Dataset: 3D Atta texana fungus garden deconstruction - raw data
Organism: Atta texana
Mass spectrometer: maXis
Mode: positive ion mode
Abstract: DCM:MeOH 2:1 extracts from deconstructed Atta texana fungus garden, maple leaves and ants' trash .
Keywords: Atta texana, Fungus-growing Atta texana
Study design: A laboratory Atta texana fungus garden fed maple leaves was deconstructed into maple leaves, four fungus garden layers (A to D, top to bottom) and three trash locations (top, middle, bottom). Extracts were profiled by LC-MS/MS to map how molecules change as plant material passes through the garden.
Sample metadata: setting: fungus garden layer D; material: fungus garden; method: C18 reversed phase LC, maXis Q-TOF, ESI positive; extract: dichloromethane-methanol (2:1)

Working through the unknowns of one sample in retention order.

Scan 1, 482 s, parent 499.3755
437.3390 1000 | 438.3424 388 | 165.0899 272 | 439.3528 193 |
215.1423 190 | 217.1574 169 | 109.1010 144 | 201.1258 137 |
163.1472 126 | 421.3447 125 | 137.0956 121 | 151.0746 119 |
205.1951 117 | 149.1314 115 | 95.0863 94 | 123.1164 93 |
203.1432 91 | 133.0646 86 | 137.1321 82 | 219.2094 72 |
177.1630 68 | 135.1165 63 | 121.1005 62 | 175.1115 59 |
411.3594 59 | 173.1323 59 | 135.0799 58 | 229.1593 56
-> Tentative composition C30H52NaO4+. Confidence 0.63.
Peak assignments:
  95.0863 C7H11+
  109.1010 C8H13+
  123.1164 C9H15+
  133.0646 C9H9O+
  135.0799 C9H11O+
  135.1165 C10H15+
  137.0956 C9H13O+
  137.1321 C10H17+
  149.1314 C11H17+
  151.0746 C9H11O2+
  163.1472 C12H19+
  165.0899 C10H13O2+
  173.1323 C13H17+
  175.1115 C12H15O+
  177.1630 C13H21+
  201.1258 C12H18NaO+
  203.1432 C14H19O+
  205.1951 C15H25+
  215.1423 C15H19O+
  217.1574 C15H21O+
  229.1593 C16H21O+
  411.3594 C27H48NaO+ (C3H4O3 lost)
  439.3528 C28H48NaO2+ (C2H4O2 lost)

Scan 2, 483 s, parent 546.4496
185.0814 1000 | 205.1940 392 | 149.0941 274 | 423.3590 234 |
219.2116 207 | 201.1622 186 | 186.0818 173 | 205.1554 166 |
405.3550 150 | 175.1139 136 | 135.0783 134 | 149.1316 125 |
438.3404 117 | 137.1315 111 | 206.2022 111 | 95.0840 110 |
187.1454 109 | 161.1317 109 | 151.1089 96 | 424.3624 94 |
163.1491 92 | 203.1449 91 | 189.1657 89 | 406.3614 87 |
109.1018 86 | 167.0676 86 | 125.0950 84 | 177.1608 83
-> Tentative composition C34H60NO4+. A better scan would help confirm this. Confidence 0.80.
Peak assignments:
  109.1018 C8H13+
  125.0950 C8H13O+
  137.1315 C10H17+
  149.1316 C11H17+
  161.1317 C12H17+
  185.0814 C9H13O4+
  205.1940 C15H25+
  219.2116 C16H27+

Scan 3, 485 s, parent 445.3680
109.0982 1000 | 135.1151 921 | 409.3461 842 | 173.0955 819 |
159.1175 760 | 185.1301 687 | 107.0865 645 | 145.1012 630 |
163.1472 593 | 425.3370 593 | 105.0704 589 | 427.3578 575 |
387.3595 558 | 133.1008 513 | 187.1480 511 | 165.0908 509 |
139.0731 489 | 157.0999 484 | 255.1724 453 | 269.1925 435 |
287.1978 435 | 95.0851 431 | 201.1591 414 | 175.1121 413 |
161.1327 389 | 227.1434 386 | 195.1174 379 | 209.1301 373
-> Tentative composition C29H49O3+.

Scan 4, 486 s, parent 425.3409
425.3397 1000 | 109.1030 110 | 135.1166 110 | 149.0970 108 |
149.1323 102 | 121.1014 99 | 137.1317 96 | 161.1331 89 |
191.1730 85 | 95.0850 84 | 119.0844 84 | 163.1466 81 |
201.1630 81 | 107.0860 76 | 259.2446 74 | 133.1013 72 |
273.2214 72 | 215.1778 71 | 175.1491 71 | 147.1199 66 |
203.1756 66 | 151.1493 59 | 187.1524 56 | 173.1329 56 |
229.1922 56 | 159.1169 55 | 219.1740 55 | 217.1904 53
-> Composition C29H45O2+; not identified further. A better scan would help confirm this.

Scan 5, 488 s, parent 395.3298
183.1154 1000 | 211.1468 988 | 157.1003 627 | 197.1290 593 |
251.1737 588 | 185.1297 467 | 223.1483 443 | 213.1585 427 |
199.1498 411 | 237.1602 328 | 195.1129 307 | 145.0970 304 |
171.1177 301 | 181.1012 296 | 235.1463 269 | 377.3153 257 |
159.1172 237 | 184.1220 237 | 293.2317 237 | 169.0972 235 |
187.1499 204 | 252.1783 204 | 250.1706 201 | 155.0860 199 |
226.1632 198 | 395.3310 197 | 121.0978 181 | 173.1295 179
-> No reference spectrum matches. No formula scored well. Fragments with one fitting formula: 169.0972 C8H13N2O2+, 159.1172 C12H15+, 157.1003 C12H13+, 155.0860 C12H11+, 145.0970 C6H13N2O2+.

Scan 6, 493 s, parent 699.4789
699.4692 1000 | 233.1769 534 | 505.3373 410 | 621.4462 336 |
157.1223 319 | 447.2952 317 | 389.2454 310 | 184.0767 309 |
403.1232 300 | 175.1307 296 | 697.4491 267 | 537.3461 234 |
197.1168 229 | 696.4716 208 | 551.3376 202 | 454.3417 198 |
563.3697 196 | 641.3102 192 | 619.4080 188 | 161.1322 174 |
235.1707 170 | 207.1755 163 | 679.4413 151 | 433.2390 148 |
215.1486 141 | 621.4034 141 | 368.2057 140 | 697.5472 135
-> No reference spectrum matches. No formula scored well. Fragments with one fitting formula: 161.1322 C12H17+, 157.1223 C9H17O2+.

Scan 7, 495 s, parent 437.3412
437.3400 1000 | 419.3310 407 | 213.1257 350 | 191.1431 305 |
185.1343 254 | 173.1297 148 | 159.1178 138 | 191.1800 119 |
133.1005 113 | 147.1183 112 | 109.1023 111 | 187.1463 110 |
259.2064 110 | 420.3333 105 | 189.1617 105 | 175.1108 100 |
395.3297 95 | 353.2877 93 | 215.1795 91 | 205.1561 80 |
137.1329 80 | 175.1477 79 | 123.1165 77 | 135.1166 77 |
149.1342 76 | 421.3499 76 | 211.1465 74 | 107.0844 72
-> Composition C30H45O2+; not identified further. A better scan would help confirm this.

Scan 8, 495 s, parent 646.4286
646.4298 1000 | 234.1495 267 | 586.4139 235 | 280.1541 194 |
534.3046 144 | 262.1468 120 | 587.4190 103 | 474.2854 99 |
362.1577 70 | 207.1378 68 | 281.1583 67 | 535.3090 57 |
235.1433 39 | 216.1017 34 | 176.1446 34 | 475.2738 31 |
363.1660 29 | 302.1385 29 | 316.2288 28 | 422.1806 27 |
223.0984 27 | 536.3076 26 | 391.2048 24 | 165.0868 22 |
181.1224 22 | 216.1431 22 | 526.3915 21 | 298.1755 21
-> Tentative composition C35H61NNaO8+. A better scan would help confirm this. Confidence 0.74.
Peak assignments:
  181.1224 C11H17O2+
  207.1378 C13H19O2+
  216.1017 C13H14NO2+
  223.0984 C15H13NO+•
  234.1495 C14H20NO2+
  280.1541 C15H22NO4+
  302.1385 C17H20NO4+
  362.1577 C17H25NNaO6+
  363.1660 C17H26NNaO6+•
  534.3046 C27H45NNaO8+
  646.4298 precursor

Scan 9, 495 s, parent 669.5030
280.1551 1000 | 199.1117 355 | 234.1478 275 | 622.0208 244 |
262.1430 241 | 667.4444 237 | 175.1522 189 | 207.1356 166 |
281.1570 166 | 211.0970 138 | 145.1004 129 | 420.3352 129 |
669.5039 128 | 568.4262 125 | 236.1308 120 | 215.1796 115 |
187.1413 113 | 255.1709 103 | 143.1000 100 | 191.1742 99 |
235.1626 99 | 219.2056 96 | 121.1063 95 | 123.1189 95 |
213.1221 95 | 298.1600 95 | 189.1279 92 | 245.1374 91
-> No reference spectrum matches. No formula scored well. Fragments with one fitting formula: 145.1004 C11H13+.

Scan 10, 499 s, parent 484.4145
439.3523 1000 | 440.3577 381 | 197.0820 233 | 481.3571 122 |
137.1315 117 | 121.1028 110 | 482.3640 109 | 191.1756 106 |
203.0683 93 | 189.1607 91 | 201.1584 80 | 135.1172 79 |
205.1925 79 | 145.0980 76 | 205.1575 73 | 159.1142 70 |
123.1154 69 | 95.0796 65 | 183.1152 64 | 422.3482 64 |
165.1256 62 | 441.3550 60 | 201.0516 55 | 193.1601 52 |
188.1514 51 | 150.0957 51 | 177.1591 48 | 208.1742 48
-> Tentative composition C32H54NO2+. A better scan would help confirm this. Much of the strong signal is not assigned to this ion.

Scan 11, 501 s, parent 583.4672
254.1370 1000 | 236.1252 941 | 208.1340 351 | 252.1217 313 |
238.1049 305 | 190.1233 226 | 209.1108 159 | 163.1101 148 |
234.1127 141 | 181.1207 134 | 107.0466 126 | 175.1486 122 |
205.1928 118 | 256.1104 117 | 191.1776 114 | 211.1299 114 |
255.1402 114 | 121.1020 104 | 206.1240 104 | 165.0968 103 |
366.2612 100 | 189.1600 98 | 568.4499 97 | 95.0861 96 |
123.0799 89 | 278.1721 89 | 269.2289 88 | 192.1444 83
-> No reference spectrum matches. No formula scored well. Fragments with one fitting formula: 95.0861 C7H11+.

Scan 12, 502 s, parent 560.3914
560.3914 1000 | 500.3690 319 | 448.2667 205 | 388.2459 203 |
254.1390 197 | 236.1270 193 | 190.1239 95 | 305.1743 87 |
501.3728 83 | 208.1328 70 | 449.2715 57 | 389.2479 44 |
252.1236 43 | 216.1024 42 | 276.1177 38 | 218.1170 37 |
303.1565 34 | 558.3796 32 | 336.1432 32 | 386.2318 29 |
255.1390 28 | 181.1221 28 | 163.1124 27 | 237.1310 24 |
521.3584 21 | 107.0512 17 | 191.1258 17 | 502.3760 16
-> Likely formula C31H55NO6 ([M+Na]+, ion C31H55NNaO6+). Confidence 0.83.
Peak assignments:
  163.1124 C11H15O+
  181.1221 C11H17O2+
  208.1328 C12H18NO2+
  216.1024 C13H14NO2+
  218.1170 C13H16NO2+
  236.1270 C13H18NO3+
  252.1236 C13H18NO4+
  254.1390 C13H20NO4+
  255.1390 C17H19O2+
  303.1565 C16H24NaO4+
  305.1743 C18H25O4+
  336.1432 C15H23NNaO6+
  386.2318 C21H33NNaO4+
  388.2459 C21H35NNaO4+
  448.2667 C23H39NNaO6+
  500.3690 C29H51NNaO4+ (C2H4O2 lost)
  560.3914 precursor

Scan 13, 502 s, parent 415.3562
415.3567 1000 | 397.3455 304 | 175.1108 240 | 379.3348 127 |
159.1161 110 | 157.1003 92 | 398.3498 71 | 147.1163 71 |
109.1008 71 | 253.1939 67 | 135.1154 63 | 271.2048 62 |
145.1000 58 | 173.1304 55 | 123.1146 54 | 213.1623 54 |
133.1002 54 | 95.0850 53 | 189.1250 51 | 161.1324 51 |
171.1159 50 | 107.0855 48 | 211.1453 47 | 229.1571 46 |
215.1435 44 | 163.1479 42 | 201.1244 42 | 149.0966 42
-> Likely formula C28H46O2 ([M+H]+, ion C28H47O2+). Confidence 0.84.
Peak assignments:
  95.0850 C7H11+
  107.0855 C8H11+
  109.1008 C8H13+
  147.1163 C11H15+
  149.0966 C10H13O+
  157.1003 C12H13+
  159.1161 C12H15+
  161.1324 C12H17+
  163.1479 C12H19+
  171.1159 C13H15+
  175.1108 C12H15O+
  215.1435 C15H19O+
  271.2048 C19H27O+
  379.3348 C28H43+ (2 H2O lost)
  397.3455 C28H45O+ (H2O lost)
  415.3567 precursor
Candidates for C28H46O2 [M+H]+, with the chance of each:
  CC(C)C(C)CCC(C)C1CCC2C3C(C=O)=C4CC(O)CCC4(C)C3CCC12C: 17%
  7-Ketocampesterol, CC(C)C(C)CCC(C)C1CCC2C3C(=O)C=C4CC(O)CCC4(C)C3CCC12C: 12%
  CCC(CCCC1CCC2C3C(=O)C=C4CC(O)CCC4(C)C3CCC12C)C(C)C: 3%
  other: 68%

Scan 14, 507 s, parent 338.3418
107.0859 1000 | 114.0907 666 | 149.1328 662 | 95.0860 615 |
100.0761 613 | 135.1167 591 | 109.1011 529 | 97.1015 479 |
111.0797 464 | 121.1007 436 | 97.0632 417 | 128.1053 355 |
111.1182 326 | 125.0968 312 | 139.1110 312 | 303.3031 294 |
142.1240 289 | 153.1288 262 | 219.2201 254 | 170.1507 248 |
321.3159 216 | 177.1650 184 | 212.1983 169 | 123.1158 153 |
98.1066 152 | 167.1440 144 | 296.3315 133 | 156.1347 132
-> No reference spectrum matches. Tentative formulas, best first: C22H44NO+ (score 0.95, explains 71%). If right, neutral C22H43NO, [M+H]+. If C22H44NO+: peaks explained: 321.3159 C22H41O+, 303.3031 C22H39+, 296.3315 C20H42N+, 149.1328 C11H17+, 139.1110 C9H15O+, 135.1167 C10H15+, 125.0968 C8H13O+, 123.1158 C9H15+, 114.0907 C6H12NO+, 111.0797 C7H11O+, 109.1011 C8H13+, 107.0859 C8H11+, 100.0761 C5H10NO+, 97.1015 C7H13+, 95.0860 C7H11+. Mass differences fit NH3 to 321.3159, C2H2O to 296.3315.

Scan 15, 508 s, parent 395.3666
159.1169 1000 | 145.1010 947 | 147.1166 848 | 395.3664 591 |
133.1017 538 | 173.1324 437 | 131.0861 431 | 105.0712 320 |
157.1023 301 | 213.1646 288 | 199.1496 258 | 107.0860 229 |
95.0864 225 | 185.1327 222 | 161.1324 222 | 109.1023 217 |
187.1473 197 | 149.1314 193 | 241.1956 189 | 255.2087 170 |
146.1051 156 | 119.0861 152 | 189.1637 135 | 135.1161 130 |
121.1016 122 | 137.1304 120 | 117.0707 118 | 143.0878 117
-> Tentative composition C29H47+. Class: Steroids and steroid derivatives. Confidence 0.88.
Peak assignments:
  107.0860 C8H11+
  117.0707 C9H9+
  119.0861 C9H11+
  131.0861 C10H11+
  135.1161 C10H15+
  145.1010 C11H13+
  147.1166 C11H15+
  149.1314 C11H17+
  159.1169 C12H15+
  161.1324 C12H17+
  173.1324 C13H17+
  185.1327 C14H17+
  187.1473 C14H19+
  189.1637 C14H21+
  213.1646 C16H21+
  241.1956 C18H25+
  395.3664 precursor
Candidates, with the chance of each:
  Ikshusterol, CCC(CCC(C)C1CCC2C3C(O)C=C4CC(O)CCC4(C)C3CCC12C)C(C)C as [M+H-2H2O]+: 19%
  Stigmast-4-ene-3,6-diol, CCC(CCC(C)C1CCC2C3CC(O)C4=CC(O)CCC4(C)C3CCC12C)C(C)C as [M+H-2H2O]+: 4%
  CCC(CCC(C)C1CCC2C3C=CC4=CC=CCC4(C)C3CCC12C)C(C)C as [M+H]+: 4%
  other: 73%

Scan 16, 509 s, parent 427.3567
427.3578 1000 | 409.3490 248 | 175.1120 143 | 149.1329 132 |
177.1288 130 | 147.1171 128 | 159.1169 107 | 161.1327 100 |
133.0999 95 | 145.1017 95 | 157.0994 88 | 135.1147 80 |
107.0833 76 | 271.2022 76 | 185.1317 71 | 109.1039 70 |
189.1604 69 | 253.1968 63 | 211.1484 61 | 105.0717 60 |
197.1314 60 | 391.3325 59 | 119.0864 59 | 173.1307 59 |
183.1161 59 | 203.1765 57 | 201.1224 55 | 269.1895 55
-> Composition C29H47O2+; not identified further.

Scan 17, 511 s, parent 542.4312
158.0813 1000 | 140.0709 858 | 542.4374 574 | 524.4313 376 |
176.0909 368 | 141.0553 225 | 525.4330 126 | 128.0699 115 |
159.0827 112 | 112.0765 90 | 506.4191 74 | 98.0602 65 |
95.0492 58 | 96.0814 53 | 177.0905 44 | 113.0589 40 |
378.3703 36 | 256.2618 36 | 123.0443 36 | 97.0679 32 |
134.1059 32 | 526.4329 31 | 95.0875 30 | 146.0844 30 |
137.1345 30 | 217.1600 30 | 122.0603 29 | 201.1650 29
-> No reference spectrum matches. No formula scored well. Fragments with one fitting formula: 158.0813 C7H12NO3+, 141.0553 C7H9O3+, 140.0709 C7H10NO2+, 98.0602 C5H8NO+, 96.0814 C6H10N+, 95.0492 C6H7O+.

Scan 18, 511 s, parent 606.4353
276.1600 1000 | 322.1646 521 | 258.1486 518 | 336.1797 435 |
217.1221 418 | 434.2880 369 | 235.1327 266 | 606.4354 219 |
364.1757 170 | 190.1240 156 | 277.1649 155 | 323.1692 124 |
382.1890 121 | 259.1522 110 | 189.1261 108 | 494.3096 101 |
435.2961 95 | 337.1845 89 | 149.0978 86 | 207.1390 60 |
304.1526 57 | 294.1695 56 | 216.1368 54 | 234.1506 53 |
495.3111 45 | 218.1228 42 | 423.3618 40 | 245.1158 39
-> Tentative composition C35H60NO7+. A better scan would help confirm this. Confidence 0.75.
Peak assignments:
  217.1221 C14H17O2+
  235.1327 C14H19O3+
  258.1486 C16H20NO2+
  276.1600 C16H22NO3+
  294.1695 C16H24NO4+
  304.1526 C17H22NO4+
  322.1646 C17H24NO5+
  336.1797 C18H26NO5+
  364.1757 C19H26NO6+
  423.3618 C30H47O+
  434.2880 C25H40NO5+
  494.3096 C27H44NO7+
  606.4354 precursor

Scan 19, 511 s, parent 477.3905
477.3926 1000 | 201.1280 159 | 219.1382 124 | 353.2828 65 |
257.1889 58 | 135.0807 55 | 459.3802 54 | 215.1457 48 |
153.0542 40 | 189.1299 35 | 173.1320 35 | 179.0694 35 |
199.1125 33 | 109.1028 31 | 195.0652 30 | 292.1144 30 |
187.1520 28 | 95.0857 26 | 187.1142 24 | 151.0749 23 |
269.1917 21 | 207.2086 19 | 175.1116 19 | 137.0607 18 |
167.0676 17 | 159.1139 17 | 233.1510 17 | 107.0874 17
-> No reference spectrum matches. Tentative formulas, best first: C28H54NaO4+ (score 0.11, explains 65%). Mass differences fit H2O to 459.3802. Fragments with one fitting formula: 173.1320 C13H17+, 135.0807 C9H11O+, 95.0857 C7H11+.
